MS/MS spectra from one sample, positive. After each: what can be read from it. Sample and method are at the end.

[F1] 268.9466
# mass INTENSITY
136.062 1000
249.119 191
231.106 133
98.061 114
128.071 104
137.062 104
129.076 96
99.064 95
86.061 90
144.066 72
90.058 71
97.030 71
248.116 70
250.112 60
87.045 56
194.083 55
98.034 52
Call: Unknown. Retention time: 0.3 min.

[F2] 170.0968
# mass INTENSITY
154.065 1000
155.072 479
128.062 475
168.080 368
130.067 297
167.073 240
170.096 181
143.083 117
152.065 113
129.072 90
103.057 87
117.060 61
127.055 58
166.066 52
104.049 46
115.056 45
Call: Composition C12H12N+; not identified further. This scan alone may not settle the call. Retention time: 3.0 min.

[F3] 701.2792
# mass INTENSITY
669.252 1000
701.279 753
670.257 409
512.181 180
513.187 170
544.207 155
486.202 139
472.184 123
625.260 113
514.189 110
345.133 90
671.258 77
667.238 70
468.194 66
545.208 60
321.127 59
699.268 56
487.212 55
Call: Neutral losses: CH4O to 669.252. Likely Hv-NCC-1, COC(=O)C1C(=O)c2c([nH]c(Cc3[nH]c(C=O)c(C)c3CCO)c2C)C1c1[nH]c(CC2NC(=O)C(C(O)CO)=C2C)c(C)c1CCC(=O)O (C35H42N4O10, [M+Na]+). Class: Tetrapyrroles and derivatives. (p = 0.71). Retention time: 4.4 min.
Ranked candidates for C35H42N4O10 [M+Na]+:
Hv-NCC-1, COC(=O)C1C(=O)c2c([nH]c(Cc3[nH]c(C=O)c(C)c3CCO)c2C)C1c1[nH]c(CC2NC(=O)C(C(O)CO)=C2C)c(C)c1CCC(=O)O 0.71
something else 0.29

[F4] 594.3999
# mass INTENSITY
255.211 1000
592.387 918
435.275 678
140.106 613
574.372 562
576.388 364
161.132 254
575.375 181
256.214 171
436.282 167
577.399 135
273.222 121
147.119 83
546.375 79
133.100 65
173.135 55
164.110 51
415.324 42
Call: Neutral losses: H2O to 576.388. Tentative composition C33H56NO8+. Retention time: 4.4 min.

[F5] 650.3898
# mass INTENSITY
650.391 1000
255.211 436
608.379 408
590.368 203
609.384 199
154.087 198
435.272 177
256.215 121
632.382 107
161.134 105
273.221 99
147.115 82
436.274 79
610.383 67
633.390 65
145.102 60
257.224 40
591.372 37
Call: Neutral losses: C2H2O to 608.379, C2H4O2 to 590.368. Tentative composition C35H56NO10+. (p = 0.74). Retention time: 4.5 min.

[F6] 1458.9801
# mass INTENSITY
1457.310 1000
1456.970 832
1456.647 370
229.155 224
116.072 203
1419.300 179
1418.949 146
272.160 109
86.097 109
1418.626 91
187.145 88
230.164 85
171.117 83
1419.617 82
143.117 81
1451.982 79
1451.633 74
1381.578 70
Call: Low-mass fragments fit 171.117 C13H15+, 116.072 C5H10NO2+, 86.097 C5H12N+. Retention time: 5.4 min.

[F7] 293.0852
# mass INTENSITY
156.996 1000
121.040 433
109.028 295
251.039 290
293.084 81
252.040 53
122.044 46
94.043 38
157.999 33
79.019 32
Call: Neutral losses: C3H6 to 251.039. Likely 4-((4-Isopropoxyphenyl)sulfonyl)phenol, CC(C)Oc1ccc(S(=O)(=O)c2ccc(O)cc2)cc1 (C15H16O4S, [M+H]+). (p = 0.90). Retention time: 5.7 min.
Ranked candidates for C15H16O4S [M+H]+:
4-((4-Isopropoxyphenyl)sulfonyl)phenol, CC(C)Oc1ccc(S(=O)(=O)c2ccc(O)cc2)cc1 0.90
something else 0.10

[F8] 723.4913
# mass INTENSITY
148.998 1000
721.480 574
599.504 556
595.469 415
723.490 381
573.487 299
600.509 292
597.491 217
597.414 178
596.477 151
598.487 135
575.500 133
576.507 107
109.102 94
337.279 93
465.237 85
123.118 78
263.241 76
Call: Tentative composition C39H73NaO8P+. Another ion of the same compound would help confirm this. (p = 0.65). Retention time: 9.5 min.

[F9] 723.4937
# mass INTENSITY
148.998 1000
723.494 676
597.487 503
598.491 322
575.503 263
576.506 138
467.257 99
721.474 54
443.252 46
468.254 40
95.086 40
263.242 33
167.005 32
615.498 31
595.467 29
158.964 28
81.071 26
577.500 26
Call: Tentatively CCCCCC=CCC=CCCCCCCCC(=O)OCC(COP(=O)(O)OCC)OC(=O)CCCCCCCCCCCCCCC or a related isomer (C39H73O8P, [M+Na]+). (p = 0.53). Retention time: 12.3 min.
Ranked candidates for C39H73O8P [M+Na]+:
1-palmitoyl-2-linoleoyl-glycero-3-phosphoethanol, CCCCCC=CCC=CCCCCCCCC(=O)OC(COC(=O)CCCCCCCCCCCCCCC)COP(=O)(O)OCC 0.30
CCCCCC=CCC=CCCCCCCCC(=O)OCC(COP(=O)(O)OCC)OC(=O)CCCCCCCCCCCCCCC 0.20
CCCCCC=CCC=CCCCCCCCC(=O)OC(COC(=O)C(C)CCCCCCCCCCCCC)COP(=O)(O)OCC 0.04
something else 0.46

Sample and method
Source given for the study: food metagenome
Mass spectrometer: maXis
Extract: ethanol
Method: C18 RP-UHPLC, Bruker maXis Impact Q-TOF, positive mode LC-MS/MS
Material: food and beverage
Data set: Global Foodomics dataset 3500
